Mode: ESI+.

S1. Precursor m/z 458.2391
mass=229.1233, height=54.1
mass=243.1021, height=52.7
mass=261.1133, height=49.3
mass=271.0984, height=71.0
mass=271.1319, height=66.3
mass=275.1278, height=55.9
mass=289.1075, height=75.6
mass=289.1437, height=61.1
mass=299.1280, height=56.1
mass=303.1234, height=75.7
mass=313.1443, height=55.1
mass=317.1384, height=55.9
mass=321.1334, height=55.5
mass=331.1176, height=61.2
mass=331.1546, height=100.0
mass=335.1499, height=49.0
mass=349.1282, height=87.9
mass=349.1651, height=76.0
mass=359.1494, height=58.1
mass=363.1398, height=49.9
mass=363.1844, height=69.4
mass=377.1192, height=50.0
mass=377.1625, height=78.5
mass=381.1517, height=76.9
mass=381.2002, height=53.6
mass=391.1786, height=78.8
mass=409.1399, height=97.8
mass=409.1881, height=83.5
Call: Ion formula C22H36NO9+; adduct and structure open. Some main peaks are unassigned, so the spectrum may be mixed. RT = 8.7 min

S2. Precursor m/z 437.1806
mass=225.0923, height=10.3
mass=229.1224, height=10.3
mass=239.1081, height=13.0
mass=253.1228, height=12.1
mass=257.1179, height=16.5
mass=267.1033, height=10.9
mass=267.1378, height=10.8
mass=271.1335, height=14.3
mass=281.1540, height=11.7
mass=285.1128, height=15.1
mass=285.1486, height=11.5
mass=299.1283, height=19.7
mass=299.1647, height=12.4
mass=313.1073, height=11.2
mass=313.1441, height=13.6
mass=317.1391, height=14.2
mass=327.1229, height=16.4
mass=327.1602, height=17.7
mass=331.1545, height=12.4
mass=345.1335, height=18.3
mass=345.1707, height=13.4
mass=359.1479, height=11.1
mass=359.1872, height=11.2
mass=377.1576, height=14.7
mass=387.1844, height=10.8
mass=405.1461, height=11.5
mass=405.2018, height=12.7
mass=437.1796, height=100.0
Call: Likely formula C22H28O9 ([M+H]+, ion C22H29O9+). RT = 8.5 min.
Annotated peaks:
m/z 225.0923 C15H13O2+
m/z 229.1224 C15H17O2+
m/z 253.1228 C17H17O2+
m/z 257.1179 C16H17O3+
m/z 267.1378 C18H19O2+
m/z 271.1335 C17H19O3+
m/z 281.1540 C19H21O2+
m/z 285.1128 C17H17O4+
m/z 285.1486 C18H21O3+
m/z 299.1283 C18H19O4+
m/z 299.1647 C19H23O3+
m/z 313.1441 C19H21O4+
m/z 317.1391 C18H21O5+
m/z 327.1229 C19H19O5+
m/z 327.1602 C20H23O4+
m/z 331.1545 C19H23O5+
m/z 345.1335 C19H21O6+ (C3H8O3 lost)
m/z 345.1707 C20H25O5+ (C2H4O4 lost)
m/z 359.1872 C21H27O5+ (CH2O4 lost)
m/z 437.1796 C22H29O9+ precursor

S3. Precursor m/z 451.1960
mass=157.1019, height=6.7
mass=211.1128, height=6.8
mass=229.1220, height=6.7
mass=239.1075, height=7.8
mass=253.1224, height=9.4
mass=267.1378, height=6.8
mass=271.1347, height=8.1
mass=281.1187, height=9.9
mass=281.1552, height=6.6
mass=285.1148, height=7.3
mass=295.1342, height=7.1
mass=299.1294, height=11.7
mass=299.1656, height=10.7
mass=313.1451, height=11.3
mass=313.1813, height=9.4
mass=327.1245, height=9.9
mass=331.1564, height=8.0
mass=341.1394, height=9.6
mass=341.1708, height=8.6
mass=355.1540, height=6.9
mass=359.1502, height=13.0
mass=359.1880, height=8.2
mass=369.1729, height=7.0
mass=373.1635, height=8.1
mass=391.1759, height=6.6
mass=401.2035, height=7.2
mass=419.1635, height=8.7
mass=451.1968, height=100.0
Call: Ion formula probably C23H31O9+. A better scan would help confirm this. RT = 9.2 min.
Annotated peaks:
m/z 157.1019 C12H13+
m/z 211.1128 C15H15O+
m/z 229.1220 C15H17O2+
m/z 239.1075 C16H15O2+
m/z 253.1224 C17H17O2+
m/z 267.1378 C18H19O2+
m/z 299.1294 C18H19O4+
m/z 299.1656 C19H23O3+
m/z 313.1451 C19H21O4+
m/z 313.1813 C20H25O3+
m/z 341.1394 C20H21O5+
m/z 355.1540 C21H23O5+ (C2H8O4 lost)
m/z 359.1502 C20H23O6+ (C3H8O3 lost)
m/z 391.1759 C21H27O7+ (C2H4O2 lost)
m/z 451.1968 C23H31O9+ precursor

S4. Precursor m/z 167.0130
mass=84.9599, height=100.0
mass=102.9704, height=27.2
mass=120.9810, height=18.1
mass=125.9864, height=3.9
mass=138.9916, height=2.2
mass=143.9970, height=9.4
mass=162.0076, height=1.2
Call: Likely inorganic or metal-containing ion. RT = 8.9 min

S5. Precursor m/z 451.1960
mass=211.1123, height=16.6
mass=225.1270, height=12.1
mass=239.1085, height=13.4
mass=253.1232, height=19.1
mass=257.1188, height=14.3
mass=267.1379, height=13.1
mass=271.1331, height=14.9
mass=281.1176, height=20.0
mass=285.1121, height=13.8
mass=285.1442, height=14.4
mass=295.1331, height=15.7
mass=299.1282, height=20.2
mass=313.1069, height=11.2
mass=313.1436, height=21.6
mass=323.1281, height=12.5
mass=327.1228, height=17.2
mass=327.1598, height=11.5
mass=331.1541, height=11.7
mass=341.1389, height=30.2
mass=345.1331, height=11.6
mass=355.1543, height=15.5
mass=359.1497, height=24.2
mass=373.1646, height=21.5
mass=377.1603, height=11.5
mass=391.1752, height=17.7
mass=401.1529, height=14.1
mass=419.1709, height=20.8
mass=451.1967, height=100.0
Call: Likely formula C23H30O9 ([M+H]+, ion C23H31O9+). RT = 8.4 min.
Annotated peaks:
m/z 211.1123 C15H15O+
m/z 225.1270 C16H17O+
m/z 253.1232 C17H17O2+
m/z 267.1379 C18H19O2+
m/z 271.1331 C17H19O3+
m/z 285.1121 C17H17O4+
m/z 299.1282 C18H19O4+
m/z 313.1436 C19H21O4+
m/z 323.1281 C20H19O4+
m/z 327.1598 C20H23O4+
m/z 331.1541 C19H23O5+
m/z 341.1389 C20H21O5+
m/z 345.1331 C19H21O6+
m/z 355.1543 C21H23O5+ (C2H8O4 lost)
m/z 359.1497 C20H23O6+ (C3H8O3 lost)
m/z 373.1646 C21H25O6+ (C2H6O3 lost)
m/z 377.1603 C20H25O7+ (C3H6O2 lost)
m/z 391.1752 C21H27O7+ (C2H4O2 lost)
m/z 419.1709 C22H27O8+ (CH4O lost)
m/z 451.1967 C23H31O9+ precursor

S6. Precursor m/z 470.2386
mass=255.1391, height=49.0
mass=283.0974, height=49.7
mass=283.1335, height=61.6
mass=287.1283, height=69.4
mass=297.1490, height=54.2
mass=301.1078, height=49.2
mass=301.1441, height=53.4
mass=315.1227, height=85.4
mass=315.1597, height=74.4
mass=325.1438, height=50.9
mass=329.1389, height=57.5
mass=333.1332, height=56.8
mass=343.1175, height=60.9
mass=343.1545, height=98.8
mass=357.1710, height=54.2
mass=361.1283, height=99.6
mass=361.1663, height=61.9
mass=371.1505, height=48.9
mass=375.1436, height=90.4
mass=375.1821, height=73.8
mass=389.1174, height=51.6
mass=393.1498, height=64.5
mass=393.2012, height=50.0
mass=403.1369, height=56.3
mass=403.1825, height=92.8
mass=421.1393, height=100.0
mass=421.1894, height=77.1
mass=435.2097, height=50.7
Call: Ion formula C23H36NO9+; adduct and structure open. Some main peaks are unassigned, so the spectrum may be mixed. RT = 8.2 min

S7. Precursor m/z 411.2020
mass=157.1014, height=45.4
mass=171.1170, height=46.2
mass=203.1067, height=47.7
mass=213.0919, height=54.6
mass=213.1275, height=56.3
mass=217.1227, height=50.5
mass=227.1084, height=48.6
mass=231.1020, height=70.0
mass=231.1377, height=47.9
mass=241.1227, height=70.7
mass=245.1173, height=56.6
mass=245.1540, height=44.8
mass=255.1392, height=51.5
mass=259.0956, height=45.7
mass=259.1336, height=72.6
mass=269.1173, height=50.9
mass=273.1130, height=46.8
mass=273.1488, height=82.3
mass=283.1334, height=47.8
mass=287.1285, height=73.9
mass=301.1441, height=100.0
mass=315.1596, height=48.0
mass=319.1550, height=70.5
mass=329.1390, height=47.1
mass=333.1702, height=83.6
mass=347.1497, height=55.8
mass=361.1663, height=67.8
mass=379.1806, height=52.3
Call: Likely formula C21H30O8 ([M+H]+, ion C21H31O8+). RT = 8.7 min.
Annotated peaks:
m/z 157.1014 C12H13+
m/z 171.1170 C13H15+
m/z 203.1067 C13H15O2+
m/z 213.0919 C14H13O2+
m/z 213.1275 C15H17O+
m/z 217.1227 C14H17O2+
m/z 231.1020 C14H15O3+
m/z 231.1377 C15H19O2+
m/z 245.1173 C15H17O3+
m/z 245.1540 C16H21O2+
m/z 259.1336 C16H19O3+
m/z 273.1488 C17H21O3+
m/z 283.1334 C18H19O3+
m/z 301.1441 C18H21O4+
m/z 315.1596 C19H23O4+ (C2H8O4 lost)
m/z 319.1550 C18H23O5+ (C3H8O3 lost)
m/z 329.1390 C19H21O5+ (C2H10O3 lost)
m/z 333.1702 C19H25O5+ (C2H6O3 lost)
m/z 347.1497 C19H23O6+ (C2H8O2 lost)
m/z 361.1663 C20H25O6+ (CH6O2 lost)

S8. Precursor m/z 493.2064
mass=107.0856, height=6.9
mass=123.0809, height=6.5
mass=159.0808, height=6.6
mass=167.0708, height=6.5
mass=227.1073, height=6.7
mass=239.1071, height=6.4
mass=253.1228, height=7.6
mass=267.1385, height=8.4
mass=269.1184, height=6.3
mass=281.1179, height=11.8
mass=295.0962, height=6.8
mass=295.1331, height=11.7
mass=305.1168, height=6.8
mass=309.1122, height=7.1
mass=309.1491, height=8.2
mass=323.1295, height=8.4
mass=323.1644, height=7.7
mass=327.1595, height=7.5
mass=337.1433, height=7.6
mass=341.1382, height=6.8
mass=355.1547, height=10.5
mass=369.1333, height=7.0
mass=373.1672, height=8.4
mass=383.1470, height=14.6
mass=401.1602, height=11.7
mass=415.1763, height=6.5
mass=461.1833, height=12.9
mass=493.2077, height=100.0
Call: Likely formula C25H32O10 ([M+H]+, ion C25H33O10+). A better scan would help confirm this. RT = 8.3 min.
Annotated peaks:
m/z 107.0856 C8H11+
m/z 123.0809 C8H11O+
m/z 159.0808 C11H11O+
m/z 167.0708 C9H11O3+
m/z 227.1073 C15H15O2+
m/z 239.1071 C16H15O2+
m/z 253.1228 C17H17O2+
m/z 267.1385 C18H19O2+
m/z 269.1184 C17H17O3+
m/z 281.1179 C18H17O3+
m/z 295.1331 C19H19O3+
m/z 309.1491 C20H21O3+
m/z 323.1644 C21H23O3+
m/z 327.1595 C20H23O4+
m/z 341.1382 C20H21O5+
m/z 355.1547 C21H23O5+
m/z 401.1602 C22H25O7+ (C3H8O3 lost)
m/z 415.1763 C23H27O7+ (C2H6O3 lost)
m/z 493.2077 C25H33O10+ precursor

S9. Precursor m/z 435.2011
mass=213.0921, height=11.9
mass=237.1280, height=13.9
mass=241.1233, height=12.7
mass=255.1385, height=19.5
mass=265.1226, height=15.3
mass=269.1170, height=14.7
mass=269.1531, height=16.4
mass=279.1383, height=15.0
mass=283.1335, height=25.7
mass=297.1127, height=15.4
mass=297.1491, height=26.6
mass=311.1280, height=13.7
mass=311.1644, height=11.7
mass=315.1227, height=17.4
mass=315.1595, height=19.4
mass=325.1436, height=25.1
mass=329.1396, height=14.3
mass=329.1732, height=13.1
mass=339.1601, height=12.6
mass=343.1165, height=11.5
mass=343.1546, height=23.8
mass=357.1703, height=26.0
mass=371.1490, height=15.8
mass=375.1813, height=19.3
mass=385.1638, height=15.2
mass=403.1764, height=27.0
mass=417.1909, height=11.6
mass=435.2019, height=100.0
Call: Likely formula C23H30O8 ([M+H]+, ion C23H31O8+). RT = 9.0 min.
Annotated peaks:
m/z 213.0921 C14H13O2+
m/z 237.1280 C17H17O+
m/z 241.1233 C16H17O2+
m/z 255.1385 C17H19O2+
m/z 269.1170 C17H17O3+
m/z 269.1531 C18H21O2+
m/z 283.1335 C18H19O3+
m/z 297.1491 C19H21O3+
m/z 311.1644 C20H23O3+
m/z 315.1227 C18H19O5+
m/z 315.1595 C19H23O4+
m/z 325.1436 C20H21O4+
m/z 329.1396 C19H21O5+
m/z 339.1601 C21H23O4+ (C2H8O4 lost)
m/z 343.1546 C20H23O5+ (C3H8O3 lost)
m/z 357.1703 C21H25O5+ (C2H6O3 lost)
m/z 371.1490 C21H23O6+ (C2H8O2 lost)
m/z 375.1813 C21H27O6+ (C2H4O2 lost)
m/z 385.1638 C22H25O6+ (CH6O2 lost)
m/z 403.1764 C22H27O7+ (CH4O lost)
m/z 417.1909 C23H29O7+ (H2O lost)
m/z 435.2019 C23H31O8+ precursor

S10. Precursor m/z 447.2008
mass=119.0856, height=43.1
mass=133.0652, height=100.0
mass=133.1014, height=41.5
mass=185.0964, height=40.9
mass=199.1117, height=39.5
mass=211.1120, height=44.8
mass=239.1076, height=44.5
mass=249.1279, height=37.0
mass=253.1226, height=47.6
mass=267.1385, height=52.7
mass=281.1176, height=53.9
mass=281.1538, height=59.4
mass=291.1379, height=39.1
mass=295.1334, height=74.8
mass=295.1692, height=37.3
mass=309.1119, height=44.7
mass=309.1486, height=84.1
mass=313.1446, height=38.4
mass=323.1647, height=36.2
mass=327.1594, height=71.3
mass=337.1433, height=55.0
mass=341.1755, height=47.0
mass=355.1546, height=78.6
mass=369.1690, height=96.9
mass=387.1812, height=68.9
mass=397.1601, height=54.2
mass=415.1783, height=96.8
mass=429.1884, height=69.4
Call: Ion formula probably C24H31O8+. A better scan would help confirm this. RT = 8.8 min.
Annotated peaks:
m/z 119.0856 C9H11+
m/z 133.0652 C9H9O+
m/z 133.1014 C10H13+
m/z 185.0964 C13H13O+
m/z 199.1117 C14H15O+
m/z 211.1120 C15H15O+
m/z 239.1076 C16H15O2+
m/z 249.1279 C18H17O+
m/z 253.1226 C17H17O2+
m/z 267.1385 C18H19O2+
m/z 281.1176 C18H17O3+
m/z 281.1538 C19H21O2+
m/z 295.1334 C19H19O3+
m/z 295.1692 C20H23O2+
m/z 309.1486 C20H21O3+
m/z 313.1446 C19H21O4+
m/z 323.1647 C21H23O3+
m/z 327.1594 C20H23O4+
m/z 337.1433 C21H21O4+
m/z 341.1755 C21H25O4+
m/z 355.1546 C21H23O5+ (C3H8O3 lost)
m/z 369.1690 C22H25O5+ (C2H6O3 lost)
m/z 387.1812 C22H27O6+ (C2H4O2 lost)

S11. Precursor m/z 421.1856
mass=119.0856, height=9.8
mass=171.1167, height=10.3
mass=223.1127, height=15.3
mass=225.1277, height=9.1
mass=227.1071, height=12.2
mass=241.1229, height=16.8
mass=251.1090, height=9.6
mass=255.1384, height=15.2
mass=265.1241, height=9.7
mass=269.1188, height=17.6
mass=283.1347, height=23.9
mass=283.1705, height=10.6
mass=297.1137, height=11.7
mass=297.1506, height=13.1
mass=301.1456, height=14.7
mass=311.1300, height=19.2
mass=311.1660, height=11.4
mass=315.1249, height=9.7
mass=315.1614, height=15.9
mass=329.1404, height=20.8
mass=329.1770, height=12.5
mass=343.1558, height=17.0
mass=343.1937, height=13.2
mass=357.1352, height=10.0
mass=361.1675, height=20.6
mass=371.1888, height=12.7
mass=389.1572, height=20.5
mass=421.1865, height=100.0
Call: Likely formula C22H28O8 ([M+H]+, ion C22H29O8+). RT = 8.9 min

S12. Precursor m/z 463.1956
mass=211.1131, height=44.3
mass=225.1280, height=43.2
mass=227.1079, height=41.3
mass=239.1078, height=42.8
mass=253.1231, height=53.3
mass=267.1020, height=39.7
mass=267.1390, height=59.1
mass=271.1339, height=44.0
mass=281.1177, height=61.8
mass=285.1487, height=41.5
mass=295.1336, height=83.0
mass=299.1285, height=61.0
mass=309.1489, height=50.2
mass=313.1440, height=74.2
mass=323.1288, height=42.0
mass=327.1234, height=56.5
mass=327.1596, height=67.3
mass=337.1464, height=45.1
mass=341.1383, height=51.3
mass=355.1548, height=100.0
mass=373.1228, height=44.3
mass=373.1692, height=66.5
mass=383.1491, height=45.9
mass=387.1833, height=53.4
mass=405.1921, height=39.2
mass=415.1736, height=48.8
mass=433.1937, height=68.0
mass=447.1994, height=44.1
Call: Likely formula C22H32O9 ([M+Na]+, ion C22H32NaO9+). This ion alone may not settle the call. RT = 8.7 min.
Annotated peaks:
m/z 211.1131 C15H15O+
m/z 225.1280 C16H17O+
m/z 227.1079 C15H15O2+
m/z 239.1078 C16H15O2+
m/z 253.1231 C17H17O2+
m/z 271.1339 C17H19O3+
m/z 285.1487 C18H21O3+
m/z 295.1336 C19H19O3+
m/z 309.1489 C20H21O3+
m/z 313.1440 C19H21O4+
m/z 323.1288 C20H19O4+
m/z 327.1234 C19H19O5+
m/z 327.1596 C20H23O4+
m/z 337.1464 C12H26NaO9+
m/z 341.1383 C20H21O5+
m/z 355.1548 C21H23O5+
m/z 405.1921 C22H29O7+ (H3NaO2 lost)
m/z 415.1736 C21H28NaO7+ (CH4O2 lost)

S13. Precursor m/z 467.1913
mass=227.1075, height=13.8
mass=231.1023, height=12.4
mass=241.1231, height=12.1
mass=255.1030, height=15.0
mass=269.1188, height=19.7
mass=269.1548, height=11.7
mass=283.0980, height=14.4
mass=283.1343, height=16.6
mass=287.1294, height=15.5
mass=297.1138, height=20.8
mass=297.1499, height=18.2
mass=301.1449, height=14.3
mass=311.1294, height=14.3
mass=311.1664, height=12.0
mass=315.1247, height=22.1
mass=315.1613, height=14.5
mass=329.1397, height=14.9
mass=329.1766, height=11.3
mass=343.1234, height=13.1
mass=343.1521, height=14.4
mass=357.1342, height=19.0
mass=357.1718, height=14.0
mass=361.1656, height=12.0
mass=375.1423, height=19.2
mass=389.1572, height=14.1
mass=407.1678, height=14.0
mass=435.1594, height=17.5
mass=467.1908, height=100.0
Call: Likely formula C23H30O10 ([M+H]+, ion C23H31O10+). RT = 8.6 min

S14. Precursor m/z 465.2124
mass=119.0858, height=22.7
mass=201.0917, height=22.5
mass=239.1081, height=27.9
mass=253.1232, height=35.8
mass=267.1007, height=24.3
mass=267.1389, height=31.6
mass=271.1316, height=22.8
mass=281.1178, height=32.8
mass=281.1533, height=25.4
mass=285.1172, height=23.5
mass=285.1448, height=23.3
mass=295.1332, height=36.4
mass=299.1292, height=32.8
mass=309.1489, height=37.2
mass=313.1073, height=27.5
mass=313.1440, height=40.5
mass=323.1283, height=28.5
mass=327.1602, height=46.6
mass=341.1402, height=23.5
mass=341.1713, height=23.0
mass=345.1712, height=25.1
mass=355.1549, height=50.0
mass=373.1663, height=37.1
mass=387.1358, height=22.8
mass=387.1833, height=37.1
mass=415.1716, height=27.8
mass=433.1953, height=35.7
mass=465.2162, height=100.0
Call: Likely formula C24H32O9 ([M+H]+, ion C24H33O9+). RT = 8.6 min.
Annotated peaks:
m/z 119.0858 C9H11+
m/z 201.0917 C13H13O2+
m/z 253.1232 C17H17O2+
m/z 267.1389 C18H19O2+
m/z 281.1533 C19H21O2+
m/z 299.1292 C18H19O4+
m/z 313.1440 C19H21O4+
m/z 327.1602 C20H23O4+
m/z 345.1712 C20H25O5+
m/z 355.1549 C21H23O5+
m/z 373.1663 C21H25O6+ (C3H8O3 lost)
m/z 465.2162 C24H33O9+ precursor

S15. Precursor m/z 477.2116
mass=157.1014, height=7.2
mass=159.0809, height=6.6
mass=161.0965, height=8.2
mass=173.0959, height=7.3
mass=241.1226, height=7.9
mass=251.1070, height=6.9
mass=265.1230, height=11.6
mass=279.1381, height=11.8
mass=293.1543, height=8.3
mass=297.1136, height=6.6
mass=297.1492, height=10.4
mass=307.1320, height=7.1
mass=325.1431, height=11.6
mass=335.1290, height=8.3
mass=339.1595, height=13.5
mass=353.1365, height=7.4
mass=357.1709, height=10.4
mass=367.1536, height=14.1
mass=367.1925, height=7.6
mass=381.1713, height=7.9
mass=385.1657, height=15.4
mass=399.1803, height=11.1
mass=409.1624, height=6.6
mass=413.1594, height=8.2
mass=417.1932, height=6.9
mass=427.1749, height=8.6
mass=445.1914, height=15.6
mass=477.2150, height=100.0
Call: Ion formula probably C25H33O9+. RT = 8.8 min.
Annotated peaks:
m/z 157.1014 C12H13+
m/z 159.0809 C11H11O+
m/z 161.0965 C11H13O+
m/z 173.0959 C12H13O+
m/z 241.1226 C16H17O2+
m/z 251.1070 C17H15O2+
m/z 265.1230 C18H17O2+
m/z 279.1381 C19H19O2+
m/z 293.1543 C20H21O2+
m/z 297.1136 C18H17O4+
m/z 297.1492 C19H21O3+
m/z 325.1431 C20H21O4+
m/z 339.1595 C21H23O4+
m/z 357.1709 C21H25O5+
m/z 367.1536 C22H23O5+
m/z 381.1713 C23H25O5+ (C2H8O4 lost)
m/z 385.1657 C22H25O6+ (C3H8O3 lost)
m/z 399.1803 C23H27O6+ (C2H6O3 lost)
m/z 413.1594 C23H25O7+ (C2H8O2 lost)
m/z 427.1749 C24H27O7+ (CH6O2 lost)
m/z 477.2150 C25H33O9+ precursor

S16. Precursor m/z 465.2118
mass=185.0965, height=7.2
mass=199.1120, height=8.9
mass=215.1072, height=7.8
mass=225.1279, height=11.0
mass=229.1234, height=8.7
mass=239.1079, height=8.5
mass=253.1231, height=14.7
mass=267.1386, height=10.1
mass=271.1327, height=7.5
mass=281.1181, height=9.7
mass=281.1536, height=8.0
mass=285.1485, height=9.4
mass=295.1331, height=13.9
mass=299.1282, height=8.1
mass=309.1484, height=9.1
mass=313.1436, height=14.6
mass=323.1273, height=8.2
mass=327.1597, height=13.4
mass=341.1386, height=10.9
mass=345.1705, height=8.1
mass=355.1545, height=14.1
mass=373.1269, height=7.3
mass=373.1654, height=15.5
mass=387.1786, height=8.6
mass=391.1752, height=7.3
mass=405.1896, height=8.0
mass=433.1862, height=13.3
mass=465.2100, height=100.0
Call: Likely formula C24H32O9 ([M+H]+, ion C24H33O9+). RT = 9.2 min.
Annotated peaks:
m/z 185.0965 C13H13O+
m/z 199.1120 C14H15O+
m/z 215.1072 C14H15O2+
m/z 225.1279 C16H17O+
m/z 229.1234 C15H17O2+
m/z 239.1079 C16H15O2+
m/z 253.1231 C17H17O2+
m/z 267.1386 C18H19O2+
m/z 271.1327 C17H19O3+
m/z 281.1536 C19H21O2+
m/z 285.1485 C18H21O3+
m/z 299.1282 C18H19O4+
m/z 313.1436 C19H21O4+
m/z 327.1597 C20H23O4+
m/z 345.1705 C20H25O5+
m/z 355.1545 C21H23O5+
m/z 373.1654 C21H25O6+ (C3H8O3 lost)
m/z 391.1752 C21H27O7+ (C3H6O2 lost)
m/z 433.1862 C23H29O8+ (CH4O lost)
m/z 465.2100 C24H33O9+ precursor

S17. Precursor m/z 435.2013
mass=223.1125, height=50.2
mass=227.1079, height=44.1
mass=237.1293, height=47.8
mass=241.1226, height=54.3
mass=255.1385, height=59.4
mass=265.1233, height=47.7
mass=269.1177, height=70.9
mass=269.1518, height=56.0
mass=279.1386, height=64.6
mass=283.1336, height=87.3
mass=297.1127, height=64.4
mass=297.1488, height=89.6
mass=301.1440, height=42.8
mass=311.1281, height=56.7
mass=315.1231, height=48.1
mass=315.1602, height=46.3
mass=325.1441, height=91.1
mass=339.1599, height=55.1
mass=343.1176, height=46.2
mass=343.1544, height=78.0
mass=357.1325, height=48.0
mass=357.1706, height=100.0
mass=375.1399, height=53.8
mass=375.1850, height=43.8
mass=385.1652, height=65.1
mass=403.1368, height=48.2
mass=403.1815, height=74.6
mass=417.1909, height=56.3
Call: Likely formula C23H30O8 ([M+H]+, ion C23H31O8+). RT = 8.3 min.
Annotated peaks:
m/z 223.1125 C16H15O+
m/z 227.1079 C15H15O2+
m/z 241.1226 C16H17O2+
m/z 255.1385 C17H19O2+
m/z 269.1177 C17H17O3+
m/z 283.1336 C18H19O3+
m/z 297.1488 C19H21O3+
m/z 301.1440 C18H21O4+
m/z 315.1231 C18H19O5+
m/z 315.1602 C19H23O4+
m/z 325.1441 C20H21O4+
m/z 339.1599 C21H23O4+ (C2H8O4 lost)
m/z 343.1544 C20H23O5+ (C3H8O3 lost)
m/z 357.1325 C20H21O6+ (C3H10O2 lost)
m/z 357.1706 C21H25O5+ (C2H6O3 lost)
m/z 385.1652 C22H25O6+ (CH6O2 lost)
m/z 417.1909 C23H29O7+ (H2O lost)

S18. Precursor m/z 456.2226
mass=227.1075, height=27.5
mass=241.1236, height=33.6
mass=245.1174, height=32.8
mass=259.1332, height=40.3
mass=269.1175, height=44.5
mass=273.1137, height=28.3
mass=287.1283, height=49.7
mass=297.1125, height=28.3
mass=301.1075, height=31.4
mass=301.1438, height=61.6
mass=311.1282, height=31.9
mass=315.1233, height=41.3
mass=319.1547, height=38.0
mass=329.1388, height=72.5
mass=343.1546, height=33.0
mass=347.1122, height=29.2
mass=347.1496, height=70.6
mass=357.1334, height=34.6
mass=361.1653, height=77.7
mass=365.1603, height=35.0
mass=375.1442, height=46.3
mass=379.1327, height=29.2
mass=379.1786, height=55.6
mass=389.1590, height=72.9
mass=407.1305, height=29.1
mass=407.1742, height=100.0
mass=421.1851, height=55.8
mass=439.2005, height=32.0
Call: Likely formula C22H30O9 ([M+NH4]+, ion C22H34NO9+). RT = 8.3 min.
Annotated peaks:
m/z 227.1075 C15H15O2+
m/z 241.1236 C16H17O2+
m/z 245.1174 C15H17O3+
m/z 259.1332 C16H19O3+
m/z 311.1282 C19H19O4+
m/z 319.1547 C18H23O5+
m/z 329.1388 C19H21O5+
m/z 343.1546 C20H23O5+
m/z 347.1496 C19H23O6+
m/z 357.1334 C20H21O6+ (C2H13NO3 lost)
m/z 361.1653 C20H25O6+ (C2H9NO3 lost)
m/z 365.1603 C19H25O7+ (C3H9NO2 lost)
m/z 375.1442 C20H23O7+ (C2H11NO2 lost)
m/z 389.1590 C21H25O7+ (CH9NO2 lost)
m/z 421.1851 C22H29O8+ (H2O + NH3 lost)

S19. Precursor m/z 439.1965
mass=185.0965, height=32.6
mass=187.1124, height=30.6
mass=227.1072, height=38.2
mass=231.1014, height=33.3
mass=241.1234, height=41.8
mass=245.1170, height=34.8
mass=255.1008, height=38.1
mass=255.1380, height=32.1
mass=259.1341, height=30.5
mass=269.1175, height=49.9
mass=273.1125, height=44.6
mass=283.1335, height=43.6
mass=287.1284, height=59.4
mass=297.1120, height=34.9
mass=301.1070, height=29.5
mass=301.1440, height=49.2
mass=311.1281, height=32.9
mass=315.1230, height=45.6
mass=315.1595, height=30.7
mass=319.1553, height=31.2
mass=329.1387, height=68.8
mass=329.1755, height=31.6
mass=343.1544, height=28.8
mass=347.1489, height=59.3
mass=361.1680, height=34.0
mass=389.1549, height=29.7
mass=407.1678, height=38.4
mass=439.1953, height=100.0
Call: Likely formula C22H30O9 ([M+H]+, ion C22H31O9+). RT = 8.9 min.
Annotated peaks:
m/z 185.0965 C13H13O+
m/z 187.1124 C13H15O+
m/z 227.1072 C15H15O2+
m/z 231.1014 C14H15O3+
m/z 241.1234 C16H17O2+
m/z 245.1170 C15H17O3+
m/z 255.1380 C17H19O2+
m/z 259.1341 C16H19O3+
m/z 273.1125 C16H17O4+
m/z 287.1284 C17H19O4+
m/z 301.1440 C18H21O4+
m/z 311.1281 C19H19O4+
m/z 315.1595 C19H23O4+
m/z 319.1553 C18H23O5+
m/z 329.1387 C19H21O5+
m/z 329.1755 C20H25O4+
m/z 343.1544 C20H23O5+ (C2H8O4 lost)
m/z 347.1489 C19H23O6+ (C3H8O3 lost)
m/z 439.1953 C22H31O9+ precursor

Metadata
Source given for the study: environmental samples
Instrument: Q Exactive
Study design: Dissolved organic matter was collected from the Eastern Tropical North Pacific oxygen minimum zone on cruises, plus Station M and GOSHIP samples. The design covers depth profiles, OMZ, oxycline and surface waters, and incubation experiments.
Run details: material: dissolved organic matter from seawater (PPL extract); setting: Station M; method: C18 reverse phase, Q Exactive, positive ESI; extract: solid phase extraction (PPL), methanol
Title: Lab ETNP 2017 and 2018
Repository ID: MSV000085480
